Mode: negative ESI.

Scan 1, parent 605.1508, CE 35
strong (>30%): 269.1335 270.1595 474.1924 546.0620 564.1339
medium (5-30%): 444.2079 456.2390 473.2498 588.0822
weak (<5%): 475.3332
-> Best ion formula, uncertain: C28H29O15-. This scan alone may not settle the call. Some main peaks are unassigned, so the spectrum may be mixed. Eluted at 4267 s.

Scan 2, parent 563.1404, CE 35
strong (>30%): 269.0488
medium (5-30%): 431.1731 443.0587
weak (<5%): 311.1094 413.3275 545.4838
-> The ion is C26H27O14-. This scan alone may not settle the call. Eluted at 4288 s.

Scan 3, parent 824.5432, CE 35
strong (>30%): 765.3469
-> Best ion formula, uncertain: C45H79NO10P-. This scan alone may not settle the call. Some main peaks are unassigned, so the spectrum may be mixed. Eluted at 4266 s.

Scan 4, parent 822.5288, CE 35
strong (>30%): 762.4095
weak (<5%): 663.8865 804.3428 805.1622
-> Best ion formula, uncertain: C45H77NO10P-. Some main peaks are unassigned, so the spectrum may be mixed. Eluted at 4291 s.

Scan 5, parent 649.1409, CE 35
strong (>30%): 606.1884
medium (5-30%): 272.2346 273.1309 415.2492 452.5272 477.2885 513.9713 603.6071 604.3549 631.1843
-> Best ion formula, uncertain: C29H29O17-. Some main peaks are unassigned, so the spectrum may be mixed. Eluted at 4269 s.

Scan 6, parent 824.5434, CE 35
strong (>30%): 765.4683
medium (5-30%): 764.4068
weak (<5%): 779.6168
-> C45H79NO10P-; most likely C44H78NO8P as [M+HCOO]-. No structure assigned. Likely class: Glycerophospholipids. Confidence 0.72. Eluted at 4269 s.
Assigned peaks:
765.4683: C42H70O10P- (C3H9N lost)

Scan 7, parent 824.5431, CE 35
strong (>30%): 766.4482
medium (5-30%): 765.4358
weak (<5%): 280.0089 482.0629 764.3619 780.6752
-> Best ion formula, uncertain: C45H79NO10P-. Some main peaks are unassigned, so the spectrum may be mixed. Eluted at 4287 s.

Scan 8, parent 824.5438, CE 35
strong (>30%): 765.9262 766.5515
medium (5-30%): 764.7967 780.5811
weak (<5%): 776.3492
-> Best ion formula, uncertain: C45H79NO10P-. Confidence 0.57. Eluted at 4285 s.
Assigned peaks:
766.5515: C44H79O8P-•

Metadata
Listed for the study as a whole: Petroselinum crispum, blank sample
MS platform: LTQ-FT (Thermo Fisher Scientific)
This injection: cultivar: Paramount; organism: Petroselinum crispum; tissue: shoot; treatment: greenhouse grown, 34S labeled
Study: LC-MS analysis of parsley
Repository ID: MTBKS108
